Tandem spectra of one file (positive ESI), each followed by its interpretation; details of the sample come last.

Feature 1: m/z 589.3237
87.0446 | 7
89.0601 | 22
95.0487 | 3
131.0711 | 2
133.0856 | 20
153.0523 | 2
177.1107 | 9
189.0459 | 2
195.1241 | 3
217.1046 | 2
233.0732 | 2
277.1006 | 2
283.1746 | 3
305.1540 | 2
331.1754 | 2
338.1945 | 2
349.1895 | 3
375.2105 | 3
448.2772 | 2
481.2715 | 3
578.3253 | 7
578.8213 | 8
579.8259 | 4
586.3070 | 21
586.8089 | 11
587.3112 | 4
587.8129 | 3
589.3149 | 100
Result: By mass alone: 89.0601 C4H9O2+, 87.0446 C4H7O2+. RT = 3.2 min

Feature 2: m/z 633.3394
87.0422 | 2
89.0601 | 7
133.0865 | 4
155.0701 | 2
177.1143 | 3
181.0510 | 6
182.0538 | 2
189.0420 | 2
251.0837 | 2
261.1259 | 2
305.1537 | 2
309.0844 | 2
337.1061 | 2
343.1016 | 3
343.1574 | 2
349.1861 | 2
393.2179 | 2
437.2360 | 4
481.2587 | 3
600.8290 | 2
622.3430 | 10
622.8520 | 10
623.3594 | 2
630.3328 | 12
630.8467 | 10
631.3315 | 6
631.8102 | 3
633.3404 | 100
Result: By mass alone: 133.0865 C6H13O3+, 89.0601 C4H9O2+. RT = 3.2 min

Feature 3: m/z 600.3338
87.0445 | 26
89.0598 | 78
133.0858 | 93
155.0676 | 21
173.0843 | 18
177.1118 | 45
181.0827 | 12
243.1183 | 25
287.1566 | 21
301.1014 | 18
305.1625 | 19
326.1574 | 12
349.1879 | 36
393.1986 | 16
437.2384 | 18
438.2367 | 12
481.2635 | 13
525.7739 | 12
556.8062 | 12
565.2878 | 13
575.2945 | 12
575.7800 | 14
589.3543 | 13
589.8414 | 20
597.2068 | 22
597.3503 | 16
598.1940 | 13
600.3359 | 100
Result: By mass alone: 89.0598 C4H9O2+, 87.0445 C4H7O2+. RT = 3.2 min

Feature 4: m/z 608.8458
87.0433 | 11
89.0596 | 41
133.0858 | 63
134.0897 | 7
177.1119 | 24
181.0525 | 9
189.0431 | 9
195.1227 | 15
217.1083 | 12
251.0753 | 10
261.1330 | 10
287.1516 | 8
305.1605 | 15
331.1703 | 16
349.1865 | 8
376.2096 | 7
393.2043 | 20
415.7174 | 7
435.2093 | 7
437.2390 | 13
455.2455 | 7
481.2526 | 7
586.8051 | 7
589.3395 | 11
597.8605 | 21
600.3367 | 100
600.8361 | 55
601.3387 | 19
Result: By mass alone: 89.0596 C4H9O2+, 87.0433 C4H7O2+. RT = 3.2 min

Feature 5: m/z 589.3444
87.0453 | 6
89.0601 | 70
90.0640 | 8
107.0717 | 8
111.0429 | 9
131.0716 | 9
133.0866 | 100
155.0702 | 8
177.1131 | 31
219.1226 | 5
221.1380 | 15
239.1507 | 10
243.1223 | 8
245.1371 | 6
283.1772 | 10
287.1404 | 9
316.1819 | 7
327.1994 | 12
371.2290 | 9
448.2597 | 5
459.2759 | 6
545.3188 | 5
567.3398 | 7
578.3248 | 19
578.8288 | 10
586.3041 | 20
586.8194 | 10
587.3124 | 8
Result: Tentative composition C26H53O14+. This scan alone may not settle the call. (p = 0.83). RT = 3.2 min

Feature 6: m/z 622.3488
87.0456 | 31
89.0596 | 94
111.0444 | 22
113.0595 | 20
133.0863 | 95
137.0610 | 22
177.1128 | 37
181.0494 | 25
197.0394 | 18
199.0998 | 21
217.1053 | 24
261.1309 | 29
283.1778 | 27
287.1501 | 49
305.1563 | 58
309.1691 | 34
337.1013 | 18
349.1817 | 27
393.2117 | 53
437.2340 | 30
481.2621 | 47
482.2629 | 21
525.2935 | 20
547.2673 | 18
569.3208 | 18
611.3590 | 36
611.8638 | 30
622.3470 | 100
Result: By mass alone: 133.0863 C6H13O3+, 111.0444 C6H7O2+, 89.0596 C4H9O2+. RT = 3.2 min

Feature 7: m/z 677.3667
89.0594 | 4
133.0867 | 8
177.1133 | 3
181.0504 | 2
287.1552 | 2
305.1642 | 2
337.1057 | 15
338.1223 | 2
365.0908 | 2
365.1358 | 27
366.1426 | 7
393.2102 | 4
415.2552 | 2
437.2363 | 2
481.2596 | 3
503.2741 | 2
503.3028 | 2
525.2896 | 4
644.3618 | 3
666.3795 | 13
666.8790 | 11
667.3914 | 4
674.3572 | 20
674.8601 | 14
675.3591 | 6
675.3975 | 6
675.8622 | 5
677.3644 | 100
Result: By mass alone: 133.0867 C6H13O3+, 89.0594 C4H9O2+. RT = 3.3 min

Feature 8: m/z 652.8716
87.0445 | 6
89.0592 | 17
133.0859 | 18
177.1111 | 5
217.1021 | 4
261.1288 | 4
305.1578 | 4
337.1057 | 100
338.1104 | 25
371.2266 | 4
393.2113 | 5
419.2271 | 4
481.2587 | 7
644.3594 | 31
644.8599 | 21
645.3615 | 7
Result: By mass alone: 133.0859 C6H13O3+, 89.0592 C4H9O2+, 87.0445 C4H7O2+. RT = 3.3 min

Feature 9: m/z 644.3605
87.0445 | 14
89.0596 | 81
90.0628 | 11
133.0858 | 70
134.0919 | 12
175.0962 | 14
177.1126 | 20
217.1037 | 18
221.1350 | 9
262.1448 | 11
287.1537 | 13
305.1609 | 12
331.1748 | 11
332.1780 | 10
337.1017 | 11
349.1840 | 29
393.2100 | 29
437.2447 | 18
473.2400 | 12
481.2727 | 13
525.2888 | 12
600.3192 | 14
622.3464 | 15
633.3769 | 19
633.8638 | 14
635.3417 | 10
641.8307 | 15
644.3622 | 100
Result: By mass alone: 133.0858 C6H13O3+, 89.0596 C4H9O2+, 87.0445 C4H7O2+. RT = 3.3 min

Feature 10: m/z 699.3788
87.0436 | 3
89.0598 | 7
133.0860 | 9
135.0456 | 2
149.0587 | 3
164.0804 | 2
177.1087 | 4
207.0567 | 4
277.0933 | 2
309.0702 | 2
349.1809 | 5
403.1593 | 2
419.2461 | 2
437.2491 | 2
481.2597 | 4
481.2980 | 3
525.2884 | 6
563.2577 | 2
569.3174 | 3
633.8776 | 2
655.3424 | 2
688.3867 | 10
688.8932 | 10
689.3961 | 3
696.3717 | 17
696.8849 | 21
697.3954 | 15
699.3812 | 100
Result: By mass alone: 133.0860 C6H13O3+, 89.0598 C4H9O2+, 87.0436 C4H7O2+. RT = 3.3 min

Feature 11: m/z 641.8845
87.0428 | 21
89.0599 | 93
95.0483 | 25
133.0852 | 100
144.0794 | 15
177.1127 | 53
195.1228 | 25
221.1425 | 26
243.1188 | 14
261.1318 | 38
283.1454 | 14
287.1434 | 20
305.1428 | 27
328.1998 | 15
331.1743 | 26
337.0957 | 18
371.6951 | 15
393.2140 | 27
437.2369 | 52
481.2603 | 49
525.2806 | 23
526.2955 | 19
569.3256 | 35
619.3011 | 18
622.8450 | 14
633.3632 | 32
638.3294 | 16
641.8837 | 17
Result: By mass alone: 89.0599 C4H9O2+. RT = 3.3 min

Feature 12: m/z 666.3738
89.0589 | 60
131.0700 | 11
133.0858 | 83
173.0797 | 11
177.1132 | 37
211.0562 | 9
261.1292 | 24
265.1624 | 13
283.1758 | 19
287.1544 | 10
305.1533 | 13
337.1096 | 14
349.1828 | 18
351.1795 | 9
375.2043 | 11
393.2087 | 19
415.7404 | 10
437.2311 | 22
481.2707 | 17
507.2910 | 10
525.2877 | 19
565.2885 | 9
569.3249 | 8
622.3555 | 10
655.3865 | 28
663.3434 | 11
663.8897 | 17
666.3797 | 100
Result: By mass alone: 89.0589 C4H9O2+. RT = 3.3 min

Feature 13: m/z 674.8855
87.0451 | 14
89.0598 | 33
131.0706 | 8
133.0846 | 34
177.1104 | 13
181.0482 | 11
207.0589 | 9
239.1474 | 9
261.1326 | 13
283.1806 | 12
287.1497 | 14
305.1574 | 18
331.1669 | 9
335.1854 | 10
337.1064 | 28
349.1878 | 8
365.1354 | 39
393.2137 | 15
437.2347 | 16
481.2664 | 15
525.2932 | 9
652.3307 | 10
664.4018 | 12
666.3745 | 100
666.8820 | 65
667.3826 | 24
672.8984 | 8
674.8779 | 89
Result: By mass alone: 131.0706 C6H11O3+, 89.0598 C4H9O2+. RT = 3.3 min

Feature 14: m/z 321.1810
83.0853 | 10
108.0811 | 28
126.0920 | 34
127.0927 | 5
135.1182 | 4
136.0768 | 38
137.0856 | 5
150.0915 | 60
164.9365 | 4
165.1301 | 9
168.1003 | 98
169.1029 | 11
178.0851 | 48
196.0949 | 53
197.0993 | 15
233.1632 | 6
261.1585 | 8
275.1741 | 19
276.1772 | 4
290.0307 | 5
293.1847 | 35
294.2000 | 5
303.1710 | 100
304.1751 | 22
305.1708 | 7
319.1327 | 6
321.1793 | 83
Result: Mass differences fit H2O to 303.1710, CO to 293.1847, CH2O2 to 275.1741. Likely formula C17H24N2O4 ([M+H]+, ion C17H25N2O4+). (p = 0.89). RT = 3.3 min

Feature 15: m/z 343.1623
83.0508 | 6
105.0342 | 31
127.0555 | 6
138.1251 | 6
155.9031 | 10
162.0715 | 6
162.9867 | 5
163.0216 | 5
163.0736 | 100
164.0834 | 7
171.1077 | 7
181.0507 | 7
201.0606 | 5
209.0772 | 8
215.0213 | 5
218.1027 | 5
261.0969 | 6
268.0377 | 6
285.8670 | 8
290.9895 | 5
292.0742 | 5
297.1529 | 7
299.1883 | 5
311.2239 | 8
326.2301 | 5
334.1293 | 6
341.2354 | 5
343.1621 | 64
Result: Tentative composition C17H24N2NaO4+. (p = 0.59). RT = 3.3 min

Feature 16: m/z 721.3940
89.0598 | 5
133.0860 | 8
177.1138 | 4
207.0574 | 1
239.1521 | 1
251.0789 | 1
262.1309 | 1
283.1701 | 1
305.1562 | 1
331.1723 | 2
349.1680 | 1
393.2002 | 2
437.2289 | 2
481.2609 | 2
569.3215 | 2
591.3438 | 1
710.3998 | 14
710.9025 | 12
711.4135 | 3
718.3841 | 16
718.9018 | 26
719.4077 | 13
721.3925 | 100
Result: By mass alone: 133.0860 C6H13O3+, 89.0598 C4H9O2+. RT = 3.4 min

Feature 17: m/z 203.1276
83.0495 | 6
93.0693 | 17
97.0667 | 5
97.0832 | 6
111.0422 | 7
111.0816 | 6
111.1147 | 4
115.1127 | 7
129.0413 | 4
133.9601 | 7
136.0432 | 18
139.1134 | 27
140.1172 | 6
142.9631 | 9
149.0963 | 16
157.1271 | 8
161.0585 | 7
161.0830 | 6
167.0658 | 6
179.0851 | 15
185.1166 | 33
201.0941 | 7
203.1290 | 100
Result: Mass differences fit H2O to 185.1166, 3 H2O to 149.0963. Likely formula C10H18O4 ([M+H]+, ion C10H19O4+). RT = 3.4 min

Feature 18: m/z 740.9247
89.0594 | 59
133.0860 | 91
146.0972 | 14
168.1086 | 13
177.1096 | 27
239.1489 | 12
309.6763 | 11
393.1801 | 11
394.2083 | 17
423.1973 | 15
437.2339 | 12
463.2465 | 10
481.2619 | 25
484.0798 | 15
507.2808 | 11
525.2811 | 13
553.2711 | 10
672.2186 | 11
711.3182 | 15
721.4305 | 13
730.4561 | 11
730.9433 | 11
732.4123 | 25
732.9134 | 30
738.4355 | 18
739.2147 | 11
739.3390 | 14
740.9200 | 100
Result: By mass alone: 133.0860 C6H13O3+, 89.0594 C4H9O2+. RT = 3.4 min

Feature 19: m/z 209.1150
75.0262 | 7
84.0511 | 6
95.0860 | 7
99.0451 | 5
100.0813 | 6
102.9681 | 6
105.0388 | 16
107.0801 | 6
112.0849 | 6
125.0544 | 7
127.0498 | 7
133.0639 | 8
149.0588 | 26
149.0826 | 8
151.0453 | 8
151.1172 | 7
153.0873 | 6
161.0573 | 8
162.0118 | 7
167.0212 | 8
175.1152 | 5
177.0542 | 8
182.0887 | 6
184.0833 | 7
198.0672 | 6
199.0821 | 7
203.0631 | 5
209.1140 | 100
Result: Tentative composition C10H18NaO3+. This scan alone may not settle the call. RT = 3.4 min

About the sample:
Species: Homo sapiens
MS platform: maXis
Preparation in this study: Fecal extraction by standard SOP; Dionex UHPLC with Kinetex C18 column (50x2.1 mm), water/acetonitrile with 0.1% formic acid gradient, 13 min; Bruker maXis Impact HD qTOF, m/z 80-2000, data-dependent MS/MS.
Run details: material: feces
Project: Danone fermentation study
Keywords: fecal, fermentation, fermented foods
Accession: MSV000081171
